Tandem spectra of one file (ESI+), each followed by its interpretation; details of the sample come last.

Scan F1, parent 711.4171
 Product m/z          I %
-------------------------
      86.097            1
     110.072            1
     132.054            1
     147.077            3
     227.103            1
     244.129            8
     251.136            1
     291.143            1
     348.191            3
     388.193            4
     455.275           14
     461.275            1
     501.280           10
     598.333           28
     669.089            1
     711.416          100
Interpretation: Ion C34H56N8NaO7+, likely [M+Na]+ of C34H56N8O7; structure open. A better scan would help confirm this. Estimated probability 0.80. RT 2.9 min.
Fragment ions: m/z 711.416 C34H56N8NaO7+ (precursor); m/z 147.077 C5H11N2O3+; m/z 110.072 C5H8N3+
Ranked candidates for C34H56N8O7 [M+Na]+: CC(C)CC(NC(=O)C1CCCN1C(=O)C(CC(C)C)NC(=O)C1CCCN1C(=O)C(CC(C)C)NC(=O)C(N)Cc1cnc[nH]1)C(=O)O (19%); none of these (81%)

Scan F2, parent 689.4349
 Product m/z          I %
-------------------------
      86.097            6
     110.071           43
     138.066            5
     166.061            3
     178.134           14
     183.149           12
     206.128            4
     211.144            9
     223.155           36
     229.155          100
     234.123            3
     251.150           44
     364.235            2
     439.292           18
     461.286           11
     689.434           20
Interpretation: [M+H]+ of C34H56N8O7; a weak lead is CC(C)CC(NC(=O)C1CCCN1C(=O)C(CC(C)C)NC(=O)C1CCCN1C(=O)C(CC(C)C)NC(=O)C(N)Cc1cnc[nH]1)C(=O)O or something close to it. Estimated probability 0.51. RT 2.9 min.
Fragment ions: m/z 689.434 C34H57N8O7+ (precursor); m/z 461.286 C23H37N6O4+; m/z 229.155 C11H21N2O3+; m/z 223.155 C11H19N4O+; m/z 211.144 C11H19N2O2+; m/z 206.128 C11H16N3O+; m/z 183.149 C10H19N2O+; m/z 178.134 C10H16N3+; m/z 138.066 C6H8N3O+; m/z 110.071 C5H8N3+; m/z 86.097 C5H12N+
Ranked candidates for C34H56N8O7 [M+H]+: CC(C)CC(NC(=O)C1CCCN1C(=O)C(CC(C)C)NC(=O)C1CCCN1C(=O)C(CC(C)C)NC(=O)C(N)Cc1cnc[nH]1)C(=O)O (31%); CC(C)CC(N)C(=O)NC(Cc1cnc[nH]1)C(=O)NC(CC(C)C)C(=O)N1CCCC1C(=O)NC(CC(C)C)C(=O)N1CCCC1C(=O)O (4%); none of these (65%)

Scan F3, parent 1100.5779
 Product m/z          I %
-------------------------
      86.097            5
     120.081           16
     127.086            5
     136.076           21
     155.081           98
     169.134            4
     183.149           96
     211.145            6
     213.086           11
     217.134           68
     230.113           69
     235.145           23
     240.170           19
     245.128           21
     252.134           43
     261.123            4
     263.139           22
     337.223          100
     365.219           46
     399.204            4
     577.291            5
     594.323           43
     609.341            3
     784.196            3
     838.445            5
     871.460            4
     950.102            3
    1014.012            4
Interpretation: [M+H]+ of C55H77N11O13; a weak lead is CCC(C)C(NC(=O)C1CCCN1C(=O)CNC(=O)C1CCCN1C(=O)C(Cc1ccccc1)NC(=O)C1CCCN1C(=O)C(Cc1ccc(O)cc1)NC(=O)C(N)C(C)C)C(=O)N1CCCC1C(=O)NC(CC(N)=O)C(=O)O or something close to it. Likely class: Carboxylic acids and derivatives. Estimated probability 0.51. RT 3.0 min.
Fragment ions: m/z 263.139 C14H19N2O3+; m/z 261.123 C14H17N2O3+; m/z 252.134 C12H18N3O3+; m/z 245.128 C14H17N2O2+; m/z 240.170 C12H22N3O2+; m/z 235.145 C13H19N2O2+; m/z 230.113 C9H16N3O4+; m/z 217.134 C13H17N2O+; m/z 213.086 C9H13N2O4+; m/z 211.145 C11H19N2O2+; m/z 183.149 C10H19N2O+; m/z 155.081 C7H11N2O2+; m/z 136.076 C8H10NO+; m/z 127.086 C6H11N2O+; m/z 120.081 C8H10N+; m/z 86.097 C5H12N+
Ranked candidates for C55H77N11O13 [M+H]+: CCC(C)C(NC(=O)C1CCCN1C(=O)CNC(=O)C1CCCN1C(=O)C(Cc1ccccc1)NC(=O)C1CCCN1C(=O)C(Cc1ccc(O)cc1)NC(=O)C(N)C(C)C)C(=O)N1CCCC1C(=O)NC(CC(N)=O)C(=O)O (20%); none of these (80%)

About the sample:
Mass spectrometer: Q Exactive
Run type: medium control
Medium: LB agar
Study: Pseud Bac timecourse 2
Accession: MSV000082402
